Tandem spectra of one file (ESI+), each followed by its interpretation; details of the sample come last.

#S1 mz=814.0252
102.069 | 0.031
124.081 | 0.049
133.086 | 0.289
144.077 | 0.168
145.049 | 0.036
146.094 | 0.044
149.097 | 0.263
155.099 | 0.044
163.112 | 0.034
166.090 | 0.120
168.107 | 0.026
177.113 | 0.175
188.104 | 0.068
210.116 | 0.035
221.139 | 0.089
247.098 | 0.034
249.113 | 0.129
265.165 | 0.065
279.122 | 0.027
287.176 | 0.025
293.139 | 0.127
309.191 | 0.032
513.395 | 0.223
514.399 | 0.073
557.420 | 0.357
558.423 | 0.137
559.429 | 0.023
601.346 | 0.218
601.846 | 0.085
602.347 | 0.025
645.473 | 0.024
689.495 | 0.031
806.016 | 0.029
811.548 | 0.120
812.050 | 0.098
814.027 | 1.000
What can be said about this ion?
By mass alone: 149.097 C10H13O+, 133.086 C6H13O3+. Commonly read as 133.086 (polyethylene glycol unit), though other structures fit. No confident formula. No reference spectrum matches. RT = 12.1 min

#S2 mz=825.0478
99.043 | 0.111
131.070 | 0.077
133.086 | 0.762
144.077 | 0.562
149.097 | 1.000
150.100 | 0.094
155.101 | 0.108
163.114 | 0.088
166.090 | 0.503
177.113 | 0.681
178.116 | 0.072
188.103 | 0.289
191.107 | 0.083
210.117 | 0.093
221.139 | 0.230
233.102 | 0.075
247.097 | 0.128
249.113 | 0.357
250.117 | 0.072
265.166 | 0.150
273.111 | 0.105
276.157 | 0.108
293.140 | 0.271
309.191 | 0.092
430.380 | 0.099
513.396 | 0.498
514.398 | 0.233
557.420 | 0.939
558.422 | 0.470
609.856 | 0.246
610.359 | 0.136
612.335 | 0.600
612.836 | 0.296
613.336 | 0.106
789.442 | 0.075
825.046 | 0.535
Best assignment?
By mass alone: 149.097 C10H13O+, 133.086 C6H13O3+. Commonly read as 133.086 (polyethylene glycol unit), though other structures fit. No confident formula. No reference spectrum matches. RT = 12.1 min

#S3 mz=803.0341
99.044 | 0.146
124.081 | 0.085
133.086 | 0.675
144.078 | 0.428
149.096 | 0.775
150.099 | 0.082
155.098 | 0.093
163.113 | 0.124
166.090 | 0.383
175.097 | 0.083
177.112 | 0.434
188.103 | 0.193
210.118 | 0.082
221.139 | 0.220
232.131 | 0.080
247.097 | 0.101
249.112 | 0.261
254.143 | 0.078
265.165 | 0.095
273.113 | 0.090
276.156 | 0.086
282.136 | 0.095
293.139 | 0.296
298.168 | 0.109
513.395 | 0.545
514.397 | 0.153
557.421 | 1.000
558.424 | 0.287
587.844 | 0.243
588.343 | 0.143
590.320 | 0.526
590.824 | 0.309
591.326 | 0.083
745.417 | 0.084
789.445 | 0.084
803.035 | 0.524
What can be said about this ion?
By mass alone: 149.096 C10H13O+, 133.086 C6H13O3+, 99.044 C5H7O2+. Commonly read as 133.086 (polyethylene glycol unit), though other structures fit. No confident formula. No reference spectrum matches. RT = 12.1 min

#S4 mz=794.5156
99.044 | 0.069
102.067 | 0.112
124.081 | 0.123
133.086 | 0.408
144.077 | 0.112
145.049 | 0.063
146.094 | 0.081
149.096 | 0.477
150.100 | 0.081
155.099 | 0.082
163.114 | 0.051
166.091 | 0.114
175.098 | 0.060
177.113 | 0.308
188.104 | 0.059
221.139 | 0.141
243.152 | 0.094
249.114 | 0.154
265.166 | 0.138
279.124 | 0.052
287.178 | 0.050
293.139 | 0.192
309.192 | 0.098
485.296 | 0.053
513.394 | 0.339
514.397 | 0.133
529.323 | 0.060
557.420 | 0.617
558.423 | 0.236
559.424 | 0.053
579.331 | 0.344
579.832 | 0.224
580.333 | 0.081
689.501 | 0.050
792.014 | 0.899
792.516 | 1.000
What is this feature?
By mass alone: 149.096 C10H13O+, 133.086 C6H13O3+, 99.044 C5H7O2+. Commonly read as 133.086 (polyethylene glycol unit), though other structures fit. No confident formula. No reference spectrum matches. RT = 12.1 min

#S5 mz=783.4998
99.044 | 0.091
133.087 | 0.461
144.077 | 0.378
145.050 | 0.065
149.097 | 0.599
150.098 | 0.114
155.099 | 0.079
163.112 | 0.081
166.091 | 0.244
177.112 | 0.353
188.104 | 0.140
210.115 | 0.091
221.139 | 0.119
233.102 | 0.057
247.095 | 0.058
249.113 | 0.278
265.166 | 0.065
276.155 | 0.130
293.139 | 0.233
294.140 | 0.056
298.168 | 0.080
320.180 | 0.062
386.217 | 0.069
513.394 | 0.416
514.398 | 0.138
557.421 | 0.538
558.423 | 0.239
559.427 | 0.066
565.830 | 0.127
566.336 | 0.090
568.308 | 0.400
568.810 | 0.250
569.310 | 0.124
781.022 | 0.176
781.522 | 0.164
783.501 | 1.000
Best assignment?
By mass alone: 163.112 C11H15O+, 149.097 C10H13O+, 133.087 C6H13O3+, 99.044 C5H7O2+. Commonly read as 133.087 (polyethylene glycol unit), though other structures fit. No confident formula. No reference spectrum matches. RT = 12.1 min

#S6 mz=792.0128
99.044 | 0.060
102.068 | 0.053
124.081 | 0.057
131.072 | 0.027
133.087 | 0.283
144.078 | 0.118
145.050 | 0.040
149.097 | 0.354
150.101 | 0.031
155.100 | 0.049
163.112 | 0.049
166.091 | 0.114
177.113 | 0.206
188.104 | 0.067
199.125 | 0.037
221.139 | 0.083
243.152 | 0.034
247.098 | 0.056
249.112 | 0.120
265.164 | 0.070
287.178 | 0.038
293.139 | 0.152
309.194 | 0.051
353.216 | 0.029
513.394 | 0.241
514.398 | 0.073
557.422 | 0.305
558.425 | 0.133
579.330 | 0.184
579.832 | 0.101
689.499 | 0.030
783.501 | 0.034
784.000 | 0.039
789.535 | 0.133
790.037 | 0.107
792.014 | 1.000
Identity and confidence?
By mass alone: 149.097 C10H13O+, 133.087 C6H13O3+. Commonly read as 133.087 (polyethylene glycol unit), though other structures fit. No confident formula. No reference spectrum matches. RT = 12.1 min

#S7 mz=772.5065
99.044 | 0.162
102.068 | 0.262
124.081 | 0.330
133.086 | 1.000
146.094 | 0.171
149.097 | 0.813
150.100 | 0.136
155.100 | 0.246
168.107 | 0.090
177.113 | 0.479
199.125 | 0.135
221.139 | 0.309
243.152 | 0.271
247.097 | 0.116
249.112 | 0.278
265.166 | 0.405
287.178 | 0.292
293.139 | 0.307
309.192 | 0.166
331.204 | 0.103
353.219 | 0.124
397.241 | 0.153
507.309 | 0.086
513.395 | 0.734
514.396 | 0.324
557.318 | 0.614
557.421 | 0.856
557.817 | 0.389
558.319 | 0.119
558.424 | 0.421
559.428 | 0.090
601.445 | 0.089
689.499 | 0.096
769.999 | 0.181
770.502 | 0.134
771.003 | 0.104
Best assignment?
By mass alone: 149.097 C10H13O+, 133.086 C6H13O3+. Commonly read as 133.086 (polyethylene glycol unit), though other structures fit. No confident formula. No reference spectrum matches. RT = 12.1 min

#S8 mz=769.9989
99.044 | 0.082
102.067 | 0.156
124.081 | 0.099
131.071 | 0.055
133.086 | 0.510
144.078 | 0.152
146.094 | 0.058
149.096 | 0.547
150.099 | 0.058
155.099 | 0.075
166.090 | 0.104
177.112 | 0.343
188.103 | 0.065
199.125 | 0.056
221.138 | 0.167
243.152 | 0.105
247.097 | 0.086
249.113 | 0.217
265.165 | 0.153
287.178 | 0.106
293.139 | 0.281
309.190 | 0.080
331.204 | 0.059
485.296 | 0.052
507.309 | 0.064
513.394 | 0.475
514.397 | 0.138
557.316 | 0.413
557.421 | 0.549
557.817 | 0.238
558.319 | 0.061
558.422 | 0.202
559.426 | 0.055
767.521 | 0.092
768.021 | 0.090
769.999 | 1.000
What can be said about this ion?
By mass alone: 149.096 C10H13O+, 133.086 C6H13O3+, 131.071 C6H11O3+. Commonly read as 133.086 (polyethylene glycol unit), though other structures fit. No confident formula. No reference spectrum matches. RT = 12.1 min

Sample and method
Organism: Homo sapiens
Acquired on: maXis
Study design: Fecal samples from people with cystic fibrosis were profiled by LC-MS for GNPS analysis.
Clinical group: cystic fibrosis
Material: feces
Data set: CF Fecal study
Accession: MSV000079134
